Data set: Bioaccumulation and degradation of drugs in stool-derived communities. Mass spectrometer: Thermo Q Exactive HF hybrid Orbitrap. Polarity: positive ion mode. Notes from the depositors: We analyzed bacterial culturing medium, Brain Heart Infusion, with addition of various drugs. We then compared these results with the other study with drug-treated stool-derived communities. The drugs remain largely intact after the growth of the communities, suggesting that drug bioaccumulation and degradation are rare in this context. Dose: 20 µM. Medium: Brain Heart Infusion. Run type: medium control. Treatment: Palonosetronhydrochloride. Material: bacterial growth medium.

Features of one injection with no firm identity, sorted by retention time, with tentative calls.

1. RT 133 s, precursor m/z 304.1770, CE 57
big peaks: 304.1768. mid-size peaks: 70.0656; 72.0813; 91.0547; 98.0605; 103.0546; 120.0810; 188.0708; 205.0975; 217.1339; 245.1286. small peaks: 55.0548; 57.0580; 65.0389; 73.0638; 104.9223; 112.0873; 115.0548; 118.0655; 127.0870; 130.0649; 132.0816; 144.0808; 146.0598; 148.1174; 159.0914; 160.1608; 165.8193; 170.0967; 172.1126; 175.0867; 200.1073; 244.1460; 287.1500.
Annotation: Likely N=C(N)NCCCC1NC(=O)C(Cc2ccccc2)NC1=O or a close isomer (C15H21N5O2, [M+H]+). Likely class: Carboxylic acids and derivatives.
Peak assignments: 55.0548 = C4H7+; 65.0389 = C5H5+; 70.0656 = C4H8N+; 72.0813 = C4H10N+; 91.0547 = C7H7+; 98.0605 = C5H8NO+; 103.0546 = C8H7+; 112.0873 = C5H10N3+; 115.0548 = C9H7+; 118.0655 = C8H8N+; 120.0810 = C8H10N+; 127.0870 = C6H11N2O+; 130.0649 = C9H8N+; 132.0816 = C9H10N+; 144.0808 = C10H10N+; 146.0598 = C9H8NO+; 159.0914 = C10H11N2+; 170.0967 = C12H12N+; 172.1126 = C12H14N+; 175.0867 = C10H11N2O+; 188.0708 = C11H10NO2+; 200.1073 = C13H14NO+; 205.0975 = C11H13N2O2+ (loss of C4H9N3); 217.1339 = C13H17N2O+ (loss of C2H5N3O); 244.1460 = C14H18N3O+ (loss of CH4N2O); 245.1286 = C14H17N2O2+ (loss of CH5N3); 304.1768 = C15H22N5O2+ (precursor)
Structure candidates for C15H21N5O2 [M+H]+, most likely first: N=C(N)NCCCC1NC(=O)C(Cc2ccccc2)NC1=O (0.71); other (0.29)

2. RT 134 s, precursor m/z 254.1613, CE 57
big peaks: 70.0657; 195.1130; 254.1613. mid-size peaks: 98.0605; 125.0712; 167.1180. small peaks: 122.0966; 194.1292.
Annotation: Tentatively Verpacamide A, NC(N)=NCCCC1NC(=O)C2CCCN2C1=O or a related isomer (C11H19N5O2, [M+H]+). Likely class: Carboxylic acids and derivatives.
Peak assignments: 70.0657 = C4H8N+; 98.0605 = C5H8NO+; 125.0712 = C6H9N2O+; 167.1180 = C9H15N2O+ (loss of C2H5N3O); 194.1292 = C10H16N3O+ (loss of CH4N2O); 195.1130 = C10H15N2O2+ (loss of CH5N3); 254.1613 = C11H20N5O2+ (precursor)
Structure candidates for C11H19N5O2 [M+H]+, most likely first: Verpacamide A, NC(N)=NCCCC1NC(=O)C2CCCN2C1=O (0.66); other (0.34)

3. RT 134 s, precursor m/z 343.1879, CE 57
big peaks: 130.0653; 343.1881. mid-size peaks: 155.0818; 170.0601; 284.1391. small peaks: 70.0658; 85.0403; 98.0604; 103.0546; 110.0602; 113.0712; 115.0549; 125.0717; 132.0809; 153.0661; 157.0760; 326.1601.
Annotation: Tentatively NC(N)=NCCCC1NC(=O)C(Cc2c[nH]c3ccccc23)NC1=O or a related isomer (C17H22N6O2, [M+H]+). Likely class: Indoles and derivatives.
Peak assignments: 70.0658 = C4H8N+; 98.0604 = C5H8NO+; 103.0546 = C8H7+; 113.0712 = C5H9N2O+; 115.0549 = C9H7+; 130.0653 = C9H8N+; 132.0809 = C9H10N+; 153.0661 = C7H9N2O2+; 155.0818 = C7H11N2O2+; 170.0601 = C11H8NO+; 284.1391 = C14H16N6O+•; 343.1881 = C17H23N6O2+ (precursor)
Structure candidates for C17H22N6O2 [M+H]+, most likely first: NC(N)=NCCCC1NC(=O)C(Cc2c[nH]c3ccccc23)NC1=O (0.63); other (0.37)

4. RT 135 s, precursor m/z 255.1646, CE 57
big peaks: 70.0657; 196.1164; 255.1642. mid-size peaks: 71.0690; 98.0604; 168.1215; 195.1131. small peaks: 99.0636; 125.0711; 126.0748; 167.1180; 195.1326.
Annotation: Ion formula C11H20N5O2+; adduct and structure open. What was isolated is the M+1 isotope of that ion.

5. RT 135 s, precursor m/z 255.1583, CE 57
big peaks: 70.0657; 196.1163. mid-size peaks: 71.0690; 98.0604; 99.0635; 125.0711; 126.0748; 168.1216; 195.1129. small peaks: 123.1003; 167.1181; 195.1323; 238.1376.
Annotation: Small ions: 70.0657 C4H8N+. Often a marker: 70.0657 (proline immonium); isomers are possible. The spectrum may be mixed.

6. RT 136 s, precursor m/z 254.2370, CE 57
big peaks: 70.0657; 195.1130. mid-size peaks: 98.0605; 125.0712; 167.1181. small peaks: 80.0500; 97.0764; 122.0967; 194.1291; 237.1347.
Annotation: Unknown. The spectrum may be mixed.

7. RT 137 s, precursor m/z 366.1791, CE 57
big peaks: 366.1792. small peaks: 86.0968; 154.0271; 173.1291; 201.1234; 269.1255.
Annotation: Tentatively Leu-Val-Pro, CC(C)CC(N)C(=O)NC(C(=O)N1CCCC1C(=O)O)C(C)C or a related isomer (C16H29N3O4, [M+K]+). Likely class: Carboxylic acids and derivatives. This ion alone may not settle the call.
Peak assignments: 86.0968 = C5H12N+; 154.0271 = C5H9KNO2+; 173.1291 = C8H17N2O2+; 201.1234 = C9H17N2O3+; 366.1792 = C16H29KN3O4+ (precursor)

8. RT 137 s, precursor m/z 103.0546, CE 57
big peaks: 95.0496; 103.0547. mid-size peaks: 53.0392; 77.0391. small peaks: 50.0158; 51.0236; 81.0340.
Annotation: Ion formula C8H7+; adduct and structure open.

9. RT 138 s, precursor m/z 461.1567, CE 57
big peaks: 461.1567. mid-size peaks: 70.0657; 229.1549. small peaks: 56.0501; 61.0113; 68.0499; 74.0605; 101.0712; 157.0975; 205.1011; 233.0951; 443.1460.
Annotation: Small ions: 157.0975 C7H13N2O2+, 70.0657 C4H8N+, 56.0501 C3H6N+. Often a marker: 70.0657 (proline immonium); isomers are possible. Ranked ion formulas (unconfirmed): C23H29N2O4S2+ (score 0.27, explains 92%).

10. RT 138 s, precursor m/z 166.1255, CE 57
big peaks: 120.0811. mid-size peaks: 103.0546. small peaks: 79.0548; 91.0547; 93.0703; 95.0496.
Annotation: Unknown. The spectrum may be mixed.

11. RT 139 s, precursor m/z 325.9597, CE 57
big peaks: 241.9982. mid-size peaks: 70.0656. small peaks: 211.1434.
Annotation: Small ions: 70.0656 C4H8N+. Often a marker: 70.0656 (proline immonium); isomers are possible. Ranked ion formulas (unconfirmed): C6H11KNO8P2+ (score 0.10, explains 72%).

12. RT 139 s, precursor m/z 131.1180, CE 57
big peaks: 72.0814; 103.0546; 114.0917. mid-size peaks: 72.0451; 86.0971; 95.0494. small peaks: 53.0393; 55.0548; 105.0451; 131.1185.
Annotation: Likely N-acetylputrescine, CC(=O)NCCCCN (C6H14N2O, [M+H]+).
Peak assignments: 53.0393 = C4H5+ (loss of C2H10N2O); 72.0451 = C3H6NO+ (loss of C3H9N); 72.0814 = C4H10N+ (piece *CCCCN); 86.0971 = C5H12N+ (loss of CH3NO); 114.0917 = C6H12NO+ (loss of NH3); 131.1185 = C6H15N2O+ (precursor)
Structure candidates for C6H14N2O [M+H]+, most likely first: N-acetylputrescine, CC(=O)NCCCCN (0.80); other (0.20)

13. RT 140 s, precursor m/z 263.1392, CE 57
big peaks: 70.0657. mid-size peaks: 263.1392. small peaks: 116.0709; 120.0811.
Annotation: Tentatively Prolylyphenylalanine, O=C(O)C(Cc1ccccc1)NC(=O)C1CCCN1 or a related isomer (C14H18N2O3, [M+H]+). Likely class: Carboxylic acids and derivatives.
Peak assignments: 70.0657 = C4H8N+; 116.0709 = C5H10NO2+; 120.0811 = C8H10N+; 263.1392 = C14H19N2O3+ (precursor)
Structure candidates for C14H18N2O3 [M+H]+, most likely first: Prolylyphenylalanine, O=C(O)C(Cc1ccccc1)NC(=O)C1CCCN1 (0.58); other (0.42)

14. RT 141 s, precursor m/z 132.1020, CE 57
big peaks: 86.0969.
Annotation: C6H14NO2+; most likely C6H13NO2 as [M+H]+. No structure assigned. Likely class: Carboxylic acids and derivatives.
Peak assignments: 86.0969 = C5H12N+ (loss of CH2O2)
Structure candidates for C6H13NO2 [M+H]+, most likely first: Isoleucine, CCC(C)C(N)C(=O)O (0.27); Leucine, CC(C)CC(N)C(=O)O (0.05); other (0.68)

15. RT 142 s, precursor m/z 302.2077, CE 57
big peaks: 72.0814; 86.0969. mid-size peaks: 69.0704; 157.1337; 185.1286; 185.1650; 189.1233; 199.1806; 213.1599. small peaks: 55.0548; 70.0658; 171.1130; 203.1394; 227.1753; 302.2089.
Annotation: Tentatively Ile-Val-Ala, CCC(C)C(N)C(=O)NC(C(=O)NC(C)C(=O)O)C(C)C or a related isomer (C14H27N3O4, [M+H]+).
Peak assignments: 55.0548 = C4H7+; 69.0704 = C5H9+; 70.0658 = C4H8N+; 72.0814 = C4H10N+; 86.0969 = C5H12N+; 157.1337 = C8H17N2O+; 171.1130 = C8H15N2O2+; 185.1286 = C9H17N2O2+; 185.1650 = C10H21N2O+; 189.1233 = C8H17N2O3+; 199.1806 = C11H23N2O+; 203.1394 = C9H19N2O3+ (loss of C5H9NO); 213.1599 = C11H21N2O2+ (loss of C3H7NO2); 227.1753 = C12H23N2O2+ (loss of C2H5NO2); 302.2089 = C14H28N3O4+ (precursor)
Structure candidates for C14H27N3O4 [M+H]+, most likely first: Ile-Val-Ala, CCC(C)C(N)C(=O)NC(C(=O)NC(C)C(=O)O)C(C)C (0.24); Val-Ile-Ala, CCC(C)C(NC(=O)C(N)C(C)C)C(=O)NC(C)C(=O)O (0.04); Leu-Val-Ala, CC(C)CC(N)C(=O)NC(C(=O)NC(C)C(=O)O)C(C)C (0.03); other (0.69)

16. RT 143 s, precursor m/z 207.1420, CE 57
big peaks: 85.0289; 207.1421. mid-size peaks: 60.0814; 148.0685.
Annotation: Neutral losses: C3H9N to 148.0685. Ranked ion formulas (unconfirmed): C10H23O2S+ (score 0.21, explains 50%).
